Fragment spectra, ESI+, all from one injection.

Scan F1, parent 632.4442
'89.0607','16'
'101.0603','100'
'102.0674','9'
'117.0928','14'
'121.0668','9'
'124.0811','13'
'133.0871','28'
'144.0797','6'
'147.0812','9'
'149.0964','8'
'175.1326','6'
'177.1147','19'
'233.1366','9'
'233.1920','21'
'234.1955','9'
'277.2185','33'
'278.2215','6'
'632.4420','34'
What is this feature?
Low-mass fragments fit 149.0964 C10H13O+, 144.0797 C10H10N+, 101.0603 C5H9O2+. tR 444 s.

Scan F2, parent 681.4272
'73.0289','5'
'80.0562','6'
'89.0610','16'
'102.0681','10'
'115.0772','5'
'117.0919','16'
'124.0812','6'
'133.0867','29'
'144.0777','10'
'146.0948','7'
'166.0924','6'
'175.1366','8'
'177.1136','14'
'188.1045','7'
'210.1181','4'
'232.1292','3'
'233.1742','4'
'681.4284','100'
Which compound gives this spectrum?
Low-mass fragments fit 73.0289 C3H5O2+. tR 445 s.

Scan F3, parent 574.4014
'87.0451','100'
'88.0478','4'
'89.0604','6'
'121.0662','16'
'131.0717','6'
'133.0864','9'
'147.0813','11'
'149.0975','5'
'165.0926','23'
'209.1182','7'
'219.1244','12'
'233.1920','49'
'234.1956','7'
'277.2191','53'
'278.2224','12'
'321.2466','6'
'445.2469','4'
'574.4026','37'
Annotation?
Low-mass fragments fit 89.0604 C4H9O2+. tR 430 s.

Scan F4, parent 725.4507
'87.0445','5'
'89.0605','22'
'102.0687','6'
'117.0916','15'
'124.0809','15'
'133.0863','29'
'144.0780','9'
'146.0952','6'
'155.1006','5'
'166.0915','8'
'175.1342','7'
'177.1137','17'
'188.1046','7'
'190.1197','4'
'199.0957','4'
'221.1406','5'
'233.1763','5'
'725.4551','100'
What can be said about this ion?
Low-mass fragments fit 117.0916 C6H13O2+, 89.0605 C4H9O2+, 87.0445 C4H7O2+. tR 443 s.

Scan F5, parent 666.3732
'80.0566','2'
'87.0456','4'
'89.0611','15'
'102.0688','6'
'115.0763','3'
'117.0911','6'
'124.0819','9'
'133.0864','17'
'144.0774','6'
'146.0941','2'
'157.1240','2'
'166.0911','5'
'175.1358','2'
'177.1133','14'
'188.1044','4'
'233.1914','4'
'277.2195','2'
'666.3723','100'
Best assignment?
Low-mass fragments fit 117.0911 C6H13O2+. tR 439 s.

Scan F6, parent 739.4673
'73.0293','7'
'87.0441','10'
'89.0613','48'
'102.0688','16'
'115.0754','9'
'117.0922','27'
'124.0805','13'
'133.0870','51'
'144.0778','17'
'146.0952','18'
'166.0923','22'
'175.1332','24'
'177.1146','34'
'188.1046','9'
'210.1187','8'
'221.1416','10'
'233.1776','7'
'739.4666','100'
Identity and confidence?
Low-mass fragments fit 115.0754 C6H11O2+, 87.0441 C4H7O2+, 73.0293 C3H5O2+. tR 456 s.

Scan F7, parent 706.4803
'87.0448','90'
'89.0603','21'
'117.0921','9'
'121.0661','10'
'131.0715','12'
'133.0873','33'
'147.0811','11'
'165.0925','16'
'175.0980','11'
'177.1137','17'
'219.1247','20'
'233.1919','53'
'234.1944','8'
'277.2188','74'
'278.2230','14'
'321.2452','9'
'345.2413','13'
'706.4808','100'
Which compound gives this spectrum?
Low-mass fragments fit 89.0603 C4H9O2+, 87.0448 C4H7O2+. tR 425 s.

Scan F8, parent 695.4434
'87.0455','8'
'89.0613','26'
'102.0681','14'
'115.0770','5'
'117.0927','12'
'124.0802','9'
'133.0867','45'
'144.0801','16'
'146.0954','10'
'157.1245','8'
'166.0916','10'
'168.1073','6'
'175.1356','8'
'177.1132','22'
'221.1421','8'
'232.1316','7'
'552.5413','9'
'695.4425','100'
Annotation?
Low-mass fragments fit 146.0954 C10H12N+, 144.0801 C10H10N+. tR 457 s.

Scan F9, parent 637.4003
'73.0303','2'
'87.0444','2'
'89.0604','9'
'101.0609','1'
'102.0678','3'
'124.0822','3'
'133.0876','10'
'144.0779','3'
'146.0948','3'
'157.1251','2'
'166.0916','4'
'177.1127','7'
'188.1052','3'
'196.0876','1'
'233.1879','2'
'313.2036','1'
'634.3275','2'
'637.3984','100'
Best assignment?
Low-mass fragments fit 89.0604 C4H9O2+, 87.0444 C4H7O2+. tR 446 s.

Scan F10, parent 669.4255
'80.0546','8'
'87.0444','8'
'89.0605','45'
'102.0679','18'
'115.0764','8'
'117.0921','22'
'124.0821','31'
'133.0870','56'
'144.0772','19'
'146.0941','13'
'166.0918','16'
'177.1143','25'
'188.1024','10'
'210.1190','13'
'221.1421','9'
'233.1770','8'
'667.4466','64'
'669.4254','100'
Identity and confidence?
Low-mass fragments fit 89.0605 C4H9O2+, 87.0444 C4H7O2+. tR 450 s.

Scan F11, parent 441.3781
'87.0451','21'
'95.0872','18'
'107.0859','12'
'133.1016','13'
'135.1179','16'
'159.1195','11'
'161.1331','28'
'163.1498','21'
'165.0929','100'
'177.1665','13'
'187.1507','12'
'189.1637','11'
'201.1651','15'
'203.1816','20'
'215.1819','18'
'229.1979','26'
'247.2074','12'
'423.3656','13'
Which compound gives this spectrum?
Precursor loses H2O to 423.3656. Low-mass fragments fit 161.1331 C12H17+, 107.0859 C8H11+. tR 436 s.

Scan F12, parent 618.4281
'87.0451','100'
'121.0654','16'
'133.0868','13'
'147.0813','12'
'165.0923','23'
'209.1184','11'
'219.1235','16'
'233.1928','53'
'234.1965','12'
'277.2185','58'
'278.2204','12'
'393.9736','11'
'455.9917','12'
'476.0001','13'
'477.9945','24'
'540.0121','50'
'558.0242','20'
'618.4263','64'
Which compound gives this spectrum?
Low-mass fragments fit 121.0654 C8H9O+. tR 428 s.

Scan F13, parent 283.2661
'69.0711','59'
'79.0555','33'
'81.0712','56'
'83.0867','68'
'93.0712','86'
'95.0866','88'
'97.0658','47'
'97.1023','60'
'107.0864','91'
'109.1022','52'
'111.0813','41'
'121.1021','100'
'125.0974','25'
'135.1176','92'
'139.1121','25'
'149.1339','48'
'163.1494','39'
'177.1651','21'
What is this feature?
Unknown. tR 423 s.

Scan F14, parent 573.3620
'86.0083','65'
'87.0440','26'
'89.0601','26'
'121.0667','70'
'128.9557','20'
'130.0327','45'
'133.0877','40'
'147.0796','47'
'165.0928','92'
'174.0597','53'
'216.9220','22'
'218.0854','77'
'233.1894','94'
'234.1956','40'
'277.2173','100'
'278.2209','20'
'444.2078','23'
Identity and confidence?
C29H53N2O7S+; most likely C29H49NO7S as [M+NH4]+. No structure assigned. Confidence 0.75. tR 443 s.
Assigned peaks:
  87.0440 = C4H7O2+
  130.0327 = C5H8NOS+
  147.0796 = C10H11O+
  218.0854 = C9H16NO3S+
  233.1894 = C16H25O+
  277.2173 = C18H29O2+

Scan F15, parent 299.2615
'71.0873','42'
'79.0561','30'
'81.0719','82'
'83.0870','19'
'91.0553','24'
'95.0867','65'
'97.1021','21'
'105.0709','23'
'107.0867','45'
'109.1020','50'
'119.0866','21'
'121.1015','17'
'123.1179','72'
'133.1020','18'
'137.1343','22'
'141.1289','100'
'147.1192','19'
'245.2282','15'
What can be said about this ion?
Precursor loses 3 H2O to 245.2282. tR 433 s.

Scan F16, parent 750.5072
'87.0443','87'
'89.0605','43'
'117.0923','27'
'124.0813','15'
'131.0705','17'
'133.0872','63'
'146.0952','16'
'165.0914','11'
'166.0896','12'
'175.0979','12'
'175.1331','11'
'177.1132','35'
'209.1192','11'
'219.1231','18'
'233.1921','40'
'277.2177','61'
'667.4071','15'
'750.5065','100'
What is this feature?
Low-mass fragments fit 131.0705 C6H11O3+, 89.0605 C4H9O2+, 87.0443 C4H7O2+. tR 427 s.

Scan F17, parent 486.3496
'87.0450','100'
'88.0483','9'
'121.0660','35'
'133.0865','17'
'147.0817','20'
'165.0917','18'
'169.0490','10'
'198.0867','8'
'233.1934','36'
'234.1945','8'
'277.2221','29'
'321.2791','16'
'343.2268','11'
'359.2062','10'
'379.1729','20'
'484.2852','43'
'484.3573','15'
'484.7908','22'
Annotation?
Low-mass fragments fit 165.0917 C10H13O2+. tR 435 s.

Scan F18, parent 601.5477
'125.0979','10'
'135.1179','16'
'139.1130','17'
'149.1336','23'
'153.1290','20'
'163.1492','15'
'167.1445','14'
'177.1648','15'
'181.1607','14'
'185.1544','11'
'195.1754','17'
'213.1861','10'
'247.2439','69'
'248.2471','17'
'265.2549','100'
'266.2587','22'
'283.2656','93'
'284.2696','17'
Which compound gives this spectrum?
Unassigned. tR 423 s.

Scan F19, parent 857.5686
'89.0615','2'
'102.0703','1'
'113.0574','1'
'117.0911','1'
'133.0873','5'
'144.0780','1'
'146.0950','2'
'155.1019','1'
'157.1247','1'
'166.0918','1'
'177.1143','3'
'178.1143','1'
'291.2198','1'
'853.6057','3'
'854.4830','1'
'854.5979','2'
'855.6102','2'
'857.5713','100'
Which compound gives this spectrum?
Low-mass fragments fit 117.0911 C6H13O2+. tR 460 s.

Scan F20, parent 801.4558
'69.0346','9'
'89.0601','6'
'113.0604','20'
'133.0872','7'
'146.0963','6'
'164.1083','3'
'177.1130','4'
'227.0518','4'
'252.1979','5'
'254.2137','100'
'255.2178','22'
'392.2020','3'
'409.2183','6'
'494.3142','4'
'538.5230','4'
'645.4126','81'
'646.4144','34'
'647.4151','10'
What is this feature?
Low-mass fragments fit 146.0963 C10H12N+, 113.0604 C6H9O2+, 89.0601 C4H9O2+. tR 452 s.

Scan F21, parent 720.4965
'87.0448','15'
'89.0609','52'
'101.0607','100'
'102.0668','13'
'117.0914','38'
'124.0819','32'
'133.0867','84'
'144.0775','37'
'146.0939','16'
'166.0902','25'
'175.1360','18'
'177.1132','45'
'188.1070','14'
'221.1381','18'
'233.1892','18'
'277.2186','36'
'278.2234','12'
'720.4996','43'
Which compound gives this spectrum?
Low-mass fragments fit 117.0914 C6H13O2+, 87.0448 C4H7O2+. tR 441 s.

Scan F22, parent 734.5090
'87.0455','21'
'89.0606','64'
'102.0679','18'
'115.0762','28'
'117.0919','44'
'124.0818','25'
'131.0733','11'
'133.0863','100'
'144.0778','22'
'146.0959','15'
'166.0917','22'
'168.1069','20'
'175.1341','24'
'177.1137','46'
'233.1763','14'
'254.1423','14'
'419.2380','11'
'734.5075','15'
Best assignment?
Ion formula probably C38H72NO12+. A better scan would help confirm this. Confidence 0.88. tR 456 s.
Assigned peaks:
  89.0606 = C4H9O2+
  233.1763 = C15H23NO+•
  734.5075 = C38H72NO12+ (precursor)

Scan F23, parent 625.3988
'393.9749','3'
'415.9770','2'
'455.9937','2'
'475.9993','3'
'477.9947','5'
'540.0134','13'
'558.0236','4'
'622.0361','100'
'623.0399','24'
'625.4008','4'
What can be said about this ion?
Ion formula probably C34H57O10+. The call may need more than this one scan. Some main peaks are unassigned, so the spectrum may be mixed. tR 457 s.

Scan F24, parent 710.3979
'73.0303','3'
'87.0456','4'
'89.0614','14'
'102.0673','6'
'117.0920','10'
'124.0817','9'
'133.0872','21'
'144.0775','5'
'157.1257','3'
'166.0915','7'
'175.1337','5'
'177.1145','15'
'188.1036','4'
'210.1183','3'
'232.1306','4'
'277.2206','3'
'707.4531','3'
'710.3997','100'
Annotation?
Unknown. tR 438 s.

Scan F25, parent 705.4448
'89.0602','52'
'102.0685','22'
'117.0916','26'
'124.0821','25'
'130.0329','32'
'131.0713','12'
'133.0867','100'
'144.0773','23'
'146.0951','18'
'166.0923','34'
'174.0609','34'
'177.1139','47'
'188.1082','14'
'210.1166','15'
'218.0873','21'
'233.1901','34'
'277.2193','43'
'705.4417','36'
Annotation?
Low-mass fragments fit 117.0916 C6H13O2+, 89.0602 C4H9O2+. tR 438 s.

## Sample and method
Sample origin: Homo sapiens
Instrument: maXis
Study design: Fecal samples from people with HIV who use opioids and methamphetamine were profiled by untargeted metabolomics. Each sample was run with and without a buffer, alongside blanks and standard mixes. The design mainly compares the two preparations.
Preparation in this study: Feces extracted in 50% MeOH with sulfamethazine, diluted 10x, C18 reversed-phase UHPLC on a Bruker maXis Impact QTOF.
Treatment: with buffer
Clinical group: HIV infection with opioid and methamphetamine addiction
Material: feces
Extract: 50% methanol
Method: C18 RP-UHPLC, Bruker maXis Impact
Data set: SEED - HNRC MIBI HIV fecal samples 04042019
